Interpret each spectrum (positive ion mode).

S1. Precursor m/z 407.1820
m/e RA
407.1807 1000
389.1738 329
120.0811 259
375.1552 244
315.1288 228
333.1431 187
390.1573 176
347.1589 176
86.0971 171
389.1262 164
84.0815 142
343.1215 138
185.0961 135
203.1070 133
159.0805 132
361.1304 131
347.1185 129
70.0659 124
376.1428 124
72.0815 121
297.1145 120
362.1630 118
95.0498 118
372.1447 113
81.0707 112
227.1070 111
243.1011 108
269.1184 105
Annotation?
Neutral losses: NH3 to 390.1573, H2O + NH3 to 372.1447. Tentative composition C20H27N2O7+. Another ion of the same compound would help confirm this. RT = 4.7 min

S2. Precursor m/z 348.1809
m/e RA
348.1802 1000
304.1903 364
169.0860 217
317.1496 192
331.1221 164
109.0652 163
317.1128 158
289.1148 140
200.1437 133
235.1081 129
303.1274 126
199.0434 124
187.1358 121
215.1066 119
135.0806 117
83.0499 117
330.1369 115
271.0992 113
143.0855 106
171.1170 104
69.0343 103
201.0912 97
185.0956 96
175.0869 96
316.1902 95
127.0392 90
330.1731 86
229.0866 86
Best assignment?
Tentative composition C19H26NO5+. RT = 4.7 min

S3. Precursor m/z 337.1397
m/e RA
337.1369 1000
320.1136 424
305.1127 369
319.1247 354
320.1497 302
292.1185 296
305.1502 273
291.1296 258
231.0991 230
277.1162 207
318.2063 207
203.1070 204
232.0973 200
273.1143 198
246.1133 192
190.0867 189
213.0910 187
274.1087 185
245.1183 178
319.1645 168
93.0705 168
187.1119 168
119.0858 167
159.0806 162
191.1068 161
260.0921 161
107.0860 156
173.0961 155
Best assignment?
Neutral losses: NH3 to 320.1136, CH3NO to 292.1185. Tentative composition C16H21N2O6+. This scan alone may not settle the call. RT = 4.7 min

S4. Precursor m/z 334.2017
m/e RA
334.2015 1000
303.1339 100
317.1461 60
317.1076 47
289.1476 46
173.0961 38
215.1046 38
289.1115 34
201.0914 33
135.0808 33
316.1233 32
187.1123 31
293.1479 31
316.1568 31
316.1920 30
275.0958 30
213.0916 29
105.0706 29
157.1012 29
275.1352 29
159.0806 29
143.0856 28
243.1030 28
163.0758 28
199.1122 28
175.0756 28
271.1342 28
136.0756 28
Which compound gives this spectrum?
Neutral losses: H2O to 316.1920. Tentative composition C19H28NO4+. RT = 4.7 min

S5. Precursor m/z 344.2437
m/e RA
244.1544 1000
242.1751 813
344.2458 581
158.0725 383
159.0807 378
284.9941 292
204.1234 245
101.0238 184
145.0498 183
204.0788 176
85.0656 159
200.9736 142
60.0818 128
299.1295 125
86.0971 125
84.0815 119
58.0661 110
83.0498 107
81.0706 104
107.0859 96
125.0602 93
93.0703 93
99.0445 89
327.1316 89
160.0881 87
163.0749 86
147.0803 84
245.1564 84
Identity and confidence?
Tentative composition C18H34NO5+. RT = 4.7 min

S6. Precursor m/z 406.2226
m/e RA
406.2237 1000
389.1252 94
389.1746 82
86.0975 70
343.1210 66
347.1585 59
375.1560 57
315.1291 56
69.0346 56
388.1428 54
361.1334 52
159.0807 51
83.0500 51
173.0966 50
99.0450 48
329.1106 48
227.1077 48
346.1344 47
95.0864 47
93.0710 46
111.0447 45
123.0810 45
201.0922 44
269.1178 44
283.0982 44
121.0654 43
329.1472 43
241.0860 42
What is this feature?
The ion is C22H32NO6+. RT = 4.7 min

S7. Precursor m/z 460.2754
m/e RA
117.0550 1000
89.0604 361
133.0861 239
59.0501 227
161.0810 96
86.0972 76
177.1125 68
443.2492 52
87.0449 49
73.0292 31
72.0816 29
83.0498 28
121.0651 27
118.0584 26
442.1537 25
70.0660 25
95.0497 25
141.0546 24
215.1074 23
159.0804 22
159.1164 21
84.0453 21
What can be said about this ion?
Main product ions: 443.2492 C19H39O11+, 177.1125 C8H17O4+, 161.0810 C7H13O4+, 117.0550 C5H9O3+, 89.0604 C4H9O2+, 59.0501 C3H7O+. Likely COC(=O)COCCOCCOCCOCCOCCOCCOCCOCCO (C19H38O11, [M+NH4]+). Likely class: Carboxylic acids and derivatives. RT = 4.7 min.
Chance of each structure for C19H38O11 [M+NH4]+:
COC(=O)COCCOCCOCCOCCOCCOCCOCCOCCO (71%)
O=C(O)CCOCCOCCOCCOCCOCCOCCOCCOCCO (5%)
none of these (24%)

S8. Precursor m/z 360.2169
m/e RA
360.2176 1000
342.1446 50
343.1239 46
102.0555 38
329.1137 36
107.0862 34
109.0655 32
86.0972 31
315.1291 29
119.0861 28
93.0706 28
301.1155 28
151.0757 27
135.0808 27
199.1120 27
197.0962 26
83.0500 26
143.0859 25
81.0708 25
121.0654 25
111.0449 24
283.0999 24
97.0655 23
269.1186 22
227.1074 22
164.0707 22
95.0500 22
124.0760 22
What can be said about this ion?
Tentative composition C21H30NO4+. This scan alone may not settle the call. RT = 4.7 min

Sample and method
Listed for the study as a whole: Synechococcus, environmental samples
Acquired on: Q Exactive
Method: Pos mode, MS2
Title: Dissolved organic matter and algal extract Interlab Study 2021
Tags: Marine water, Phytoplankton
MassIVE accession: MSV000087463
